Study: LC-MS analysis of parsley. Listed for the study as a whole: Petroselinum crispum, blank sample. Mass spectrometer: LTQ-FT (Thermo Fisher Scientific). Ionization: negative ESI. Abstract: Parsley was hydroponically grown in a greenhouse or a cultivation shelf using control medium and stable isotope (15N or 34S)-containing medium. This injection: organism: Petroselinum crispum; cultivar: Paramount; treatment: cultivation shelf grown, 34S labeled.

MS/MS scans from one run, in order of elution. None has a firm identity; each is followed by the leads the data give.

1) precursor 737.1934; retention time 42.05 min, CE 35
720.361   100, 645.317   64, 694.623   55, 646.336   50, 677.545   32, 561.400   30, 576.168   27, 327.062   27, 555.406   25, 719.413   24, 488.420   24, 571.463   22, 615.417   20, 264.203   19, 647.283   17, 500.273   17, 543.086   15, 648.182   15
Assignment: Ion formula probably C33H37O19-. Much of the strong signal is not assigned to this ion.

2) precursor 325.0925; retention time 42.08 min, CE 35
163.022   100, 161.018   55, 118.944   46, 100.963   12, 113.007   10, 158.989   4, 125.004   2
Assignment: Ion formula probably C15H17O8-. Another ion of the same compound would help confirm this. Much of the strong signal is not assigned to this ion.

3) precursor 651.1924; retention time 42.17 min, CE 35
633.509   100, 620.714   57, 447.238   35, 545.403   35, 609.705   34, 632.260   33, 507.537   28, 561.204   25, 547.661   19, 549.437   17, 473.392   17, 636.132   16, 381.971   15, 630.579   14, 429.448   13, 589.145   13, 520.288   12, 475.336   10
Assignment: Ion formula probably C30H35O16-. Much of the strong signal is not assigned to this ion.

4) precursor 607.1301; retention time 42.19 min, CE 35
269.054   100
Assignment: Ion formula probably C27H27O16-. This scan alone may not settle the call.

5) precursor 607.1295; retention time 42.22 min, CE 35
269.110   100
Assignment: Ion formula probably C27H27O16-. This scan alone may not settle the call. Much of the strong signal is not assigned to this ion.

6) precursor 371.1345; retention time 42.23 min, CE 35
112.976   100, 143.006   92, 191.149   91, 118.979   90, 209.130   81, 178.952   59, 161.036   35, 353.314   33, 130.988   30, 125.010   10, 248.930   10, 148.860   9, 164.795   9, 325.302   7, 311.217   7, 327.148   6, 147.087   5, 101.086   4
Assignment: Ion formula probably C17H23O9-. This scan alone may not settle the call. Much of the strong signal is not assigned to this ion.

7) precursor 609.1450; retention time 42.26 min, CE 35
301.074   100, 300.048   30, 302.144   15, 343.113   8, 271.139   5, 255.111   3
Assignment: Composition C27H29O16-; not identified further. This scan alone may not settle the call.

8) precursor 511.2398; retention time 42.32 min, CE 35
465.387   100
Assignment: Composition C22H39O13-; not identified further. This scan alone may not settle the call. Much of the strong signal is not assigned to this ion.

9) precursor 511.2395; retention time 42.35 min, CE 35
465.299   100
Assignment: Composition C22H39O13-; not identified further. This scan alone may not settle the call. Much of the strong signal is not assigned to this ion.

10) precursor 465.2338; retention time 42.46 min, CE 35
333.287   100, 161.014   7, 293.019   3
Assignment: Ion formula probably C21H37O11-. Another ion of the same compound would help confirm this. Much of the strong signal is not assigned to this ion.

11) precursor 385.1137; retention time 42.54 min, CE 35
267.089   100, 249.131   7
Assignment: Ion formula probably C17H21O10-. This scan alone may not settle the call.

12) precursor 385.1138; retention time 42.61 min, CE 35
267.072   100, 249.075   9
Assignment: Ion formula probably C17H21O10-. This scan alone may not settle the call.
Fragment ions: 267.072 C9H15O9-

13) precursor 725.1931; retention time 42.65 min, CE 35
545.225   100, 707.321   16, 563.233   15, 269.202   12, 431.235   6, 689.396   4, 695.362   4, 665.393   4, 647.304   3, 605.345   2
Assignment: Ion formula probably C32H37O19-. Another ion of the same compound would help confirm this. Much of the strong signal is not assigned to this ion.

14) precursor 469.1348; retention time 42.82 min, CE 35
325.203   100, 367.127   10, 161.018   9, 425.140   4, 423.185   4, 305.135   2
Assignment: Ion formula probably C21H25O12-. This scan alone may not settle the call. Much of the strong signal is not assigned to this ion.

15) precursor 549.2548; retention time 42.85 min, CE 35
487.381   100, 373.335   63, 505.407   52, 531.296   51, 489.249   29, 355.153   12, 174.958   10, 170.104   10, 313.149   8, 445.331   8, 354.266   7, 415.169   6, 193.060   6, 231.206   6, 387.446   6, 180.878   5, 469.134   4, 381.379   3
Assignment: Ion formula probably C25H41O13-. This scan alone may not settle the call. Much of the strong signal is not assigned to this ion.
